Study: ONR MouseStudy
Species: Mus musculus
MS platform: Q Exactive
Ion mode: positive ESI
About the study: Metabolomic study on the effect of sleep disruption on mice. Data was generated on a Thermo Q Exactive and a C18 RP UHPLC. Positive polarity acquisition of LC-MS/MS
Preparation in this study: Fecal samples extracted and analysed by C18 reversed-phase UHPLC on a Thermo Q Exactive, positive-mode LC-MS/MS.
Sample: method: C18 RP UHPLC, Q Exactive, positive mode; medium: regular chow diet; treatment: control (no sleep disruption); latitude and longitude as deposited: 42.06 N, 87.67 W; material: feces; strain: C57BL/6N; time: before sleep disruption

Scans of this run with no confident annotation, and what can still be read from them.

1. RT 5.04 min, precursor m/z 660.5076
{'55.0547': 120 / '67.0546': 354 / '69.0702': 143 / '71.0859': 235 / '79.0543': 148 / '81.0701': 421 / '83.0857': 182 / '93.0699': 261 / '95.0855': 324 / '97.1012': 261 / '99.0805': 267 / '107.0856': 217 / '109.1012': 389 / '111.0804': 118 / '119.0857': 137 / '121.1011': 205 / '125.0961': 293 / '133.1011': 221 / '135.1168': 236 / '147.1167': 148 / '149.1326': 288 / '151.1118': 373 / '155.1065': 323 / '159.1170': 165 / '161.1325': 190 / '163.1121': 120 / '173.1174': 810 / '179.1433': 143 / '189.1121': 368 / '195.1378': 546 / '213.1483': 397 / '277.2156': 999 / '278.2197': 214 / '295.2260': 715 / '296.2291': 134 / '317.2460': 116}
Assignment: Best ion formula, uncertain: C36H70NO9+. Another ion of the same compound would help confirm this.
Peak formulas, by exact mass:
  317.2460 C21H33O2+
  295.2260 C18H31O3+
  277.2156 C18H29O2+
  213.1483 C12H21O3+
  195.1378 C12H19O2+
  189.1121 C9H17O4+
  179.1433 C12H19O+
  173.1174 C9H17O3+
  163.1121 C11H15O+
  161.1325 C12H17+
  159.1170 C12H15+
  155.1065 C9H15O2+
  151.1118 C10H15O+
  149.1326 C11H17+
  147.1167 C11H15+
  135.1168 C10H15+
  125.0961 C8H13O+
  119.0857 C9H11+
  111.0804 C7H11O+
  109.1012 C8H13+
  107.0856 C8H11+
  99.0805 C6H11O+
  97.1012 C7H13+
  95.0855 C7H11+
  93.0699 C7H9+
  83.0857 C6H11+
  81.0701 C6H9+
  79.0543 C6H7+
  71.0859 C5H11+
  69.0702 C5H9+
  67.0546 C5H7+
  55.0547 C4H7+

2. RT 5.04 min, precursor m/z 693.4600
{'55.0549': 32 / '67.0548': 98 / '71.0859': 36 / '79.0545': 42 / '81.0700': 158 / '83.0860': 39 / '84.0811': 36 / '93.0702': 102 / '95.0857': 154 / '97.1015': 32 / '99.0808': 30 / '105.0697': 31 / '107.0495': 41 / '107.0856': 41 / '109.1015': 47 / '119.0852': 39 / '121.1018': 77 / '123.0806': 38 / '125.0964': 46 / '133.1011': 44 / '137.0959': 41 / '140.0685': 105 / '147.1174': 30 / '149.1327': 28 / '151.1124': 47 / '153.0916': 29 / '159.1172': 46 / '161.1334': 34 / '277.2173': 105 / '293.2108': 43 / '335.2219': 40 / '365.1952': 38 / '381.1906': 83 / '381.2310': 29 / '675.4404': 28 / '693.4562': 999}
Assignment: Fragments with one fitting formula: 161.1334 C12H17+, 159.1172 C12H15+, 151.1124 C10H15O+, 149.1327 C11H17+, 147.1174 C11H15+, 119.0852 C9H11+, 109.1015 C8H13+, 107.0856 C8H11+, 105.0697 C8H9+, 97.1015 C7H13+, 95.0857 C7H11+, 93.0702 C7H9+, 84.0811 C5H10N+, 83.0860 C6H11+, 81.0700 C6H9+, 79.0545 C6H7+, 71.0859 C5H11+, 67.0548 C5H7+, 55.0549 C4H7+. Often a marker: 84.0811 (lysine or pipecolate immonium); isomers are possible. No formula scored well. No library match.

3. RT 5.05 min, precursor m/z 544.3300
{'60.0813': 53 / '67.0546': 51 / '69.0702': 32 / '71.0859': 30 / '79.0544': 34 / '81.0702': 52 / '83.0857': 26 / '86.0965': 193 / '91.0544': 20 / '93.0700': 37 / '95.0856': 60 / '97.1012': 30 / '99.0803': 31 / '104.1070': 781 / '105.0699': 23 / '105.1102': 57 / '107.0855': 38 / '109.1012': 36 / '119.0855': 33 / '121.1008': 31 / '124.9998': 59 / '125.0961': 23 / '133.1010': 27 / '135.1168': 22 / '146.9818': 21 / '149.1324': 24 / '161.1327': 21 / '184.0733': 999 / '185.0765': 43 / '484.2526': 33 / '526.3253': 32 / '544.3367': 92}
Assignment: Fragments with one fitting formula: 104.1070 C5H14NO+, 95.0856 C7H11+, 86.0965 C5H12N+, 81.0702 C6H9+, 67.0546 C5H7+, 60.0813 C3H10N+. Often a marker: 104.1070 (choline); isomers are possible. No formula scored well. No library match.

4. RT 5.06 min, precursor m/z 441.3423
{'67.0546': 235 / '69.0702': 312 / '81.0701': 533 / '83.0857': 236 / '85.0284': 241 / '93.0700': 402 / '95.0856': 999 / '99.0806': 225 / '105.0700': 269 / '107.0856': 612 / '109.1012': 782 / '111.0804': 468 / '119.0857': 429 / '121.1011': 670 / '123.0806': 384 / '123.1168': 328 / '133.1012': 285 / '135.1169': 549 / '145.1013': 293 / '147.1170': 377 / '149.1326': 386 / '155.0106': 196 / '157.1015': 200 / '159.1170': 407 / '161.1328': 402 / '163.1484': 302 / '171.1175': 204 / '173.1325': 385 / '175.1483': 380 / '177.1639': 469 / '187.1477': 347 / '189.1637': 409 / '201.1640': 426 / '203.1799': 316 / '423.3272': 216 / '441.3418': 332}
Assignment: Fragments with one fitting formula: 173.1325 C13H17+, 171.1175 C13H15+, 163.1484 C12H19+, 161.1328 C12H17+, 159.1170 C12H15+, 157.1015 C12H13+, 149.1326 C11H17+, 147.1170 C11H15+, 145.1013 C11H13+, 135.1169 C10H15+, 123.1168 C9H15+, 119.0857 C9H11+, 109.1012 C8H13+, 107.0856 C8H11+, 105.0700 C8H9+, 95.0856 C7H11+, 93.0700 C7H9+, 85.0284 C4H5O2+, 83.0857 C6H11+, 81.0701 C6H9+, 69.0702 C5H9+, 67.0546 C5H7+. Candidate ion formulas, none certain: C23H45N4O4+ 0.20. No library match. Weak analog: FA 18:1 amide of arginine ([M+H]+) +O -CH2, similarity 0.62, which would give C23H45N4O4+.

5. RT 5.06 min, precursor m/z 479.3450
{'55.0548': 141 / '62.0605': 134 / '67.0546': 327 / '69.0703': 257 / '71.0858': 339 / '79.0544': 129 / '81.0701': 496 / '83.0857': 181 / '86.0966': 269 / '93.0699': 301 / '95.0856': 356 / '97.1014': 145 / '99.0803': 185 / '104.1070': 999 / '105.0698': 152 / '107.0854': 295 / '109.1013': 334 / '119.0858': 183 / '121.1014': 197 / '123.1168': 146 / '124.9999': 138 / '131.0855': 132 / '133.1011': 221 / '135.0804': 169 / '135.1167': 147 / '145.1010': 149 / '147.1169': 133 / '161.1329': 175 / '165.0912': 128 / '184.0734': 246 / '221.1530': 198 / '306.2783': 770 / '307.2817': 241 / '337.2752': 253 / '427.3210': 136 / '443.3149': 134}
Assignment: Fragments with one fitting formula: 161.1329 C12H17+, 147.1169 C11H15+, 145.1010 C11H13+, 135.1167 C10H15+, 131.0855 C10H11+, 123.1168 C9H15+, 119.0858 C9H11+, 109.1013 C8H13+, 107.0854 C8H11+, 105.0698 C8H9+, 104.1070 C5H14NO+, 97.1014 C7H13+, 95.0856 C7H11+, 93.0699 C7H9+, 86.0966 C5H12N+, 83.0857 C6H11+, 81.0701 C6H9+, 79.0544 C6H7+, 71.0858 C5H11+, 69.0703 C5H9+, 67.0546 C5H7+, 62.0605 C2H8NO+, 55.0548 C4H7+. Often a marker: 104.1070 (choline); isomers are possible. Candidate ion formulas, none certain: C27H47N2O5+ 0.12. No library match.

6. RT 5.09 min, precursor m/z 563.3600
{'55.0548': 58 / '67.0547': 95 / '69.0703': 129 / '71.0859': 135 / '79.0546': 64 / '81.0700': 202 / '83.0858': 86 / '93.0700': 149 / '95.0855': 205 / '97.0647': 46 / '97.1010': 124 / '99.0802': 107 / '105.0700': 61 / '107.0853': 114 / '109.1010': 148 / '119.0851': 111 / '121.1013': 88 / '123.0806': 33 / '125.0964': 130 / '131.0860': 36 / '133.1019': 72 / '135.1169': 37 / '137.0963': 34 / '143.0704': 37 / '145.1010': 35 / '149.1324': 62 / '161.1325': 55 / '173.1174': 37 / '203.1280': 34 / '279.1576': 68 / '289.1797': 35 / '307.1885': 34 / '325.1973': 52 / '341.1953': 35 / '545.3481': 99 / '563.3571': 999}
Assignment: Losses from the precursor: H2O to 545.3481. Candidate ion formulas, none certain: C32H51O8+ 0.54. Assuming C32H51O8+: fragment formulas: 545.3481 C32H49O7+, 341.1953 C18H29O6+, 307.1885 C18H27O4+, 289.1797 C18H25O3+, 279.1576 C16H23O4+, 203.1280 C10H19O4+, 173.1174 C9H17O3+, 161.1325 C12H17+, 149.1324 C11H17+, 145.1010 C11H13+, 143.0704 C7H11O3+, 137.0963 C9H13O+, 135.1169 C10H15+, 131.0860 C10H11+, 125.0964 C8H13O+, 123.0806 C8H11O+, 119.0851 C9H11+, 109.1010 C8H13+, 107.0853 C8H11+, 105.0700 C8H9+, 99.0802 C6H11O+, 97.1010 C7H13+, 97.0647 C6H9O+, 95.0855 C7H11+, 93.0700 C7H9+, 83.0858 C6H11+, 81.0700 C6H9+, 79.0546 C6H7+, 71.0859 C5H11+, 69.0703 C5H9+, 67.0547 C5H7+, 55.0548 C4H7+. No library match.

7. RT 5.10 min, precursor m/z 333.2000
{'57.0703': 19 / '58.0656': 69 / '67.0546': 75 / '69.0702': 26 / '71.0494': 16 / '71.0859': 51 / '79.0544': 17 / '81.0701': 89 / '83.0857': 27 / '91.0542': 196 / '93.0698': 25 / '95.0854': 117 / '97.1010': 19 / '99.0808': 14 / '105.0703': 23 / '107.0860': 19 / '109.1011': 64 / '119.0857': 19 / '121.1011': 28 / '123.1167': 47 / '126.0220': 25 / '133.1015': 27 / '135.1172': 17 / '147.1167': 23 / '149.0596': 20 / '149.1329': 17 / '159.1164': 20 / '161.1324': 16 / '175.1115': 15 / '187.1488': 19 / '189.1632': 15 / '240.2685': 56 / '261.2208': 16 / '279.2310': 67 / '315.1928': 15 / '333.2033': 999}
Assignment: Ion C18H30NaO4+, likely [M+Na]+ of C18H30O4; structure open.
Peak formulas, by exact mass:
  333.2033 C18H30NaO4+ (precursor)
  315.1928 C18H28NaO3+
  189.1632 C14H21+
  187.1488 C14H19+
  175.1115 C12H15O+
  161.1324 C12H17+
  159.1164 C12H15+
  149.1329 C11H17+
  149.0596 C9H9O2+
  147.1167 C11H15+
  135.1172 C10H15+
  123.1167 C9H15+
  119.0857 C9H11+
  109.1011 C8H13+
  107.0860 C8H11+
  105.0703 C8H9+
  99.0808 C6H11O+
  97.1010 C7H13+
  95.0854 C7H11+
  93.0698 C7H9+
  91.0542 C7H7+
  83.0857 C6H11+
  81.0701 C6H9+
  79.0544 C6H7+
  71.0859 C5H11+
  71.0494 C4H7O+
  69.0702 C5H9+
  67.0546 C5H7+
  57.0703 C4H9+

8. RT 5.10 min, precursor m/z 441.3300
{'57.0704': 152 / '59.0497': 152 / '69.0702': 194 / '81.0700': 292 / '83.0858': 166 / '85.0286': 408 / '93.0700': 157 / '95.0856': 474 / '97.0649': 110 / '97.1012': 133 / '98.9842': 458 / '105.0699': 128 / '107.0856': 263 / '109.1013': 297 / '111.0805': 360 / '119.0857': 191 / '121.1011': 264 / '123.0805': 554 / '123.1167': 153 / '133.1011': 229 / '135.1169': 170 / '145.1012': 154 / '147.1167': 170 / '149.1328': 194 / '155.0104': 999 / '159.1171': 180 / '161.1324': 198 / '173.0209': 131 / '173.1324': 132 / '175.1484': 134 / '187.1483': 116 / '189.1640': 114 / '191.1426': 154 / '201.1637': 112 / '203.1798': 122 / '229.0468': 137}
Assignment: Fragments with one fitting formula: 173.1324 C13H17+, 161.1324 C12H17+, 159.1171 C12H15+, 149.1328 C11H17+, 147.1167 C11H15+, 145.1012 C11H13+, 135.1169 C10H15+, 123.1167 C9H15+, 119.0857 C9H11+, 109.1013 C8H13+, 107.0856 C8H11+, 105.0699 C8H9+, 97.1012 C7H13+, 95.0856 C7H11+, 93.0700 C7H9+, 85.0286 C4H5O2+, 83.0858 C6H11+, 81.0700 C6H9+, 69.0702 C5H9+, 59.0497 C3H7O+, 57.0704 C4H9+. No formula scored well. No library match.

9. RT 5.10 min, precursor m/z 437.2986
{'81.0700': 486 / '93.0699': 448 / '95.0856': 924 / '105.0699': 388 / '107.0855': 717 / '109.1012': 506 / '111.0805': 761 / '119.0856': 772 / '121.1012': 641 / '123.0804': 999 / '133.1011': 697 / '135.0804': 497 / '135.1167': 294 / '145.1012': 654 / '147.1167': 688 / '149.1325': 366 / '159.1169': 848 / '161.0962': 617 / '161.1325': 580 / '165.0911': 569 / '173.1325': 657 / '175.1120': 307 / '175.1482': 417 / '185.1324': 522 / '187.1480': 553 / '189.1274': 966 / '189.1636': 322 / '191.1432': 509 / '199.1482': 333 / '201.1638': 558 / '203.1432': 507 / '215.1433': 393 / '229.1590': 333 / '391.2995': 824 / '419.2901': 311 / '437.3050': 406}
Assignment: Best ion formula, uncertain: C27H42NaO3+. Another ion of the same compound would help confirm this.
Peak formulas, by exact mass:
  437.3050 C27H42NaO3+ (precursor)
  419.2901 C27H40NaO2+
  391.2995 C26H40NaO+
  229.1590 C16H21O+
  215.1433 C15H19O+
  203.1432 C14H19O+
  201.1638 C15H21+
  199.1482 C15H19+
  191.1432 C13H19O+
  189.1636 C14H21+
  189.1274 C13H17O+
  187.1480 C14H19+
  185.1324 C14H17+
  175.1482 C13H19+
  175.1120 C12H15O+
  173.1325 C13H17+
  165.0911 C10H13O2+
  161.1325 C12H17+
  161.0962 C11H13O+
  159.1169 C12H15+
  149.1325 C11H17+
  147.1167 C11H15+
  145.1012 C11H13+
  135.1167 C10H15+
  135.0804 C9H11O+
  123.0804 C8H11O+
  119.0856 C9H11+
  111.0805 C7H11O+
  109.1012 C8H13+
  107.0855 C8H11+
  105.0699 C8H9+
  95.0856 C7H11+
  93.0699 C7H9+
  81.0700 C6H9+

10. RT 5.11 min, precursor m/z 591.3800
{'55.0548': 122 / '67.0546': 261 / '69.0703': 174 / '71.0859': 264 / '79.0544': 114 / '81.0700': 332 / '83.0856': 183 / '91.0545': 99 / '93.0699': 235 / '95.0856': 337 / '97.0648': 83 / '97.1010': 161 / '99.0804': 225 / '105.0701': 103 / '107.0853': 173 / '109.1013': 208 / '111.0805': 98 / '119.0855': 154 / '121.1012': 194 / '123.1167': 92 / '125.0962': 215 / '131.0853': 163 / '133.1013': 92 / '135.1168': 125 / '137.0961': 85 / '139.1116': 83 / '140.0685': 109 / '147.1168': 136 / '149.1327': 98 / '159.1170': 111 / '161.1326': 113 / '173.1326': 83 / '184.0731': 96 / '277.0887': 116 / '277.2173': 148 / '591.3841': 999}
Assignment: Fragments with one fitting formula: 173.1326 C13H17+, 161.1326 C12H17+, 159.1170 C12H15+, 149.1327 C11H17+, 147.1168 C11H15+, 135.1168 C10H15+, 131.0853 C10H11+, 123.1167 C9H15+, 119.0855 C9H11+, 109.1013 C8H13+, 107.0853 C8H11+, 105.0701 C8H9+, 97.1010 C7H13+, 95.0856 C7H11+, 93.0699 C7H9+, 91.0545 C7H7+, 83.0856 C6H11+, 81.0700 C6H9+, 79.0544 C6H7+, 71.0859 C5H11+, 69.0703 C5H9+, 67.0546 C5H7+, 55.0548 C4H7+. Often a marker: 91.0545 (benzyl or tropylium); isomers are possible. No formula scored well. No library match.

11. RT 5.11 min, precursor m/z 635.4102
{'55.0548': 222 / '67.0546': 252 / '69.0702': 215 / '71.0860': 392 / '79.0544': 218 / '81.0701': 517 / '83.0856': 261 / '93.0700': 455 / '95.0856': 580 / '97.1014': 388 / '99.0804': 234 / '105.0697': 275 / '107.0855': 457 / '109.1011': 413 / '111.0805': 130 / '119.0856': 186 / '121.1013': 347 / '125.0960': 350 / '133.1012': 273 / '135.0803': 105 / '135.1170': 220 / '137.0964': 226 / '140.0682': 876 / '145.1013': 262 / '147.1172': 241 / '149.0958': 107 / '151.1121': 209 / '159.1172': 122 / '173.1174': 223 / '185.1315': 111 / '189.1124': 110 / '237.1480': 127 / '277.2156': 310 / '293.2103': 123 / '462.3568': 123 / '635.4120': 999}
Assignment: Best ion formula, uncertain: C36H59O9+.
Peak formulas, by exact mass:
  635.4120 C36H59O9+ (precursor)
  293.2103 C18H29O3+
  277.2156 C18H29O2+
  237.1480 C14H21O3+
  189.1124 C9H17O4+
  185.1315 C14H17+
  173.1174 C9H17O3+
  159.1172 C12H15+
  151.1121 C10H15O+
  149.0958 C10H13O+
  147.1172 C11H15+
  145.1013 C11H13+
  137.0964 C9H13O+
  135.1170 C10H15+
  135.0803 C9H11O+
  125.0960 C8H13O+
  119.0856 C9H11+
  111.0805 C7H11O+
  109.1011 C8H13+
  107.0855 C8H11+
  105.0697 C8H9+
  99.0804 C6H11O+
  97.1014 C7H13+
  95.0856 C7H11+
  93.0700 C7H9+
  83.0856 C6H11+
  81.0701 C6H9+
  79.0544 C6H7+
  71.0860 C5H11+
  69.0702 C5H9+
  67.0546 C5H7+
  55.0548 C4H7+

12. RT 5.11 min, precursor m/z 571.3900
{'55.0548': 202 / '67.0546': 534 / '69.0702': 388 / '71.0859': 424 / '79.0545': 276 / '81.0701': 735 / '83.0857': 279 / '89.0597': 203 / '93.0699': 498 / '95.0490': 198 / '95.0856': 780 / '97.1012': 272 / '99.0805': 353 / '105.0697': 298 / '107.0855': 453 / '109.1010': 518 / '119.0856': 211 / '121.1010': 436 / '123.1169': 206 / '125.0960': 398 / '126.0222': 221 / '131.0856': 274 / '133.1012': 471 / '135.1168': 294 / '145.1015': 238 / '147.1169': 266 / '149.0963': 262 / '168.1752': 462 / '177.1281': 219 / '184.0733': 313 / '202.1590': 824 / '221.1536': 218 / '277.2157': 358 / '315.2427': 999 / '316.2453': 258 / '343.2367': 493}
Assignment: Fragments with one fitting formula: 168.1752 C11H22N+, 147.1169 C11H15+, 145.1015 C11H13+, 135.1168 C10H15+, 131.0856 C10H11+, 123.1169 C9H15+, 119.0856 C9H11+, 109.1010 C8H13+, 107.0855 C8H11+, 105.0697 C8H9+, 97.1012 C7H13+, 95.0856 C7H11+, 93.0699 C7H9+, 89.0597 C4H9O2+, 83.0857 C6H11+, 81.0701 C6H9+, 79.0545 C6H7+, 71.0859 C5H11+, 69.0702 C5H9+, 67.0546 C5H7+, 55.0548 C4H7+. Often a marker: 89.0597 (polyethylene glycol unit); isomers are possible. No formula scored well. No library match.

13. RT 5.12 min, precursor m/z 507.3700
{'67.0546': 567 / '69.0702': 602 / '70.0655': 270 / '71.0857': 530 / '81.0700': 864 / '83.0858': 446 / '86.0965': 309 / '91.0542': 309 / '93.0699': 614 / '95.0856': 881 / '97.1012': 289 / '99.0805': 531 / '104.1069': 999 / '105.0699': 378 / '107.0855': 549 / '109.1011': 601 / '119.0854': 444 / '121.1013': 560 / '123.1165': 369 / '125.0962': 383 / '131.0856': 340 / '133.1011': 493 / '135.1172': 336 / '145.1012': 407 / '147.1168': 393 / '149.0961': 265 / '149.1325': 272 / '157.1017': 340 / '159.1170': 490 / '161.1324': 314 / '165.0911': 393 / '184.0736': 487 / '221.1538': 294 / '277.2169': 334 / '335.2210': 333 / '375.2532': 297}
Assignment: Fragments with one fitting formula: 161.1324 C12H17+, 159.1170 C12H15+, 157.1017 C12H13+, 149.1325 C11H17+, 147.1168 C11H15+, 145.1012 C11H13+, 135.1172 C10H15+, 131.0856 C10H11+, 123.1165 C9H15+, 119.0854 C9H11+, 109.1011 C8H13+, 107.0855 C8H11+, 105.0699 C8H9+, 104.1069 C5H14NO+, 97.1012 C7H13+, 95.0856 C7H11+, 93.0699 C7H9+, 91.0542 C7H7+, 86.0965 C5H12N+, 83.0858 C6H11+, 81.0700 C6H9+, 71.0857 C5H11+, 70.0655 C4H8N+, 69.0702 C5H9+, 67.0546 C5H7+. Often a marker: 104.1069 (choline), 91.0542 (benzyl or tropylium), 70.0655 (proline immonium); isomers are possible. No formula scored well. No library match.

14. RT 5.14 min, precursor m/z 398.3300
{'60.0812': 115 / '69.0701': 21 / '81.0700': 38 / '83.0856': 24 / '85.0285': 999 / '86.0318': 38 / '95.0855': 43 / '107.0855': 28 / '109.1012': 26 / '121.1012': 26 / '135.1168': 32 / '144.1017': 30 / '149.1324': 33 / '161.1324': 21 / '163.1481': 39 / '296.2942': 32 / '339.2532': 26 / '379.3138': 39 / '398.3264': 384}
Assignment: Best ion formula, uncertain: C23H44NO4+.
Peak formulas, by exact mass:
  398.3264 C23H44NO4+ (precursor)
  95.0855 C7H11+
  85.0285 C4H5O2+
  60.0812 C3H10N+

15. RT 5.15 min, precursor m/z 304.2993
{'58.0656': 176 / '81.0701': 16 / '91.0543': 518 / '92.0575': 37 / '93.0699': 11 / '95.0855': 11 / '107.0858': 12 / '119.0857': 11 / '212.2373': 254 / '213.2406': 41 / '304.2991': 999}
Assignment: [M]+ of C21H38N; probably Benzododecinium, CCCCCCCCCCCC[N+](C)(C)Cc1ccccc1 or a near isomer.
Peak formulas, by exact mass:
  304.2991 C21H38N+ (precursor)
  212.2373 C14H30N+
  91.0543 C7H7+
  58.0656 C3H8N+
Candidates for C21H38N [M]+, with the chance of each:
  Benzododecinium, CCCCCCCCCCCC[N+](C)(C)Cc1ccccc1 (0.80)
  not listed (0.20)

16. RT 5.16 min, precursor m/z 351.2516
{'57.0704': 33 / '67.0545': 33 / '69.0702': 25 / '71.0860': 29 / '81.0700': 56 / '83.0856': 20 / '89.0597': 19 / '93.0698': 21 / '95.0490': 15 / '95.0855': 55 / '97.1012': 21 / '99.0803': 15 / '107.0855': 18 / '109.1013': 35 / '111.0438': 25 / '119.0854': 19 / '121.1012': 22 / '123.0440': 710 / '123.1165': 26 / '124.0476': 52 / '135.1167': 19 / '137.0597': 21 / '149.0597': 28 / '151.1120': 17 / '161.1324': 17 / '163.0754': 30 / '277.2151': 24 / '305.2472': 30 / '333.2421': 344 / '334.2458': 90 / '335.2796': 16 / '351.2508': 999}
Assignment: Best ion formula, uncertain: C21H35O4+. This scan alone may not settle the call.
Peak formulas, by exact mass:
  351.2508 C21H35O4+ (precursor)
  333.2421 C21H33O3+
  305.2472 C20H33O2+
  163.0754 C10H11O2+
  149.0597 C9H9O2+
  123.0440 C7H7O2+
  109.1013 C8H13+
  95.0855 C7H11+
  81.0700 C6H9+
  71.0860 C5H11+
  67.0545 C5H7+
  57.0704 C4H9+
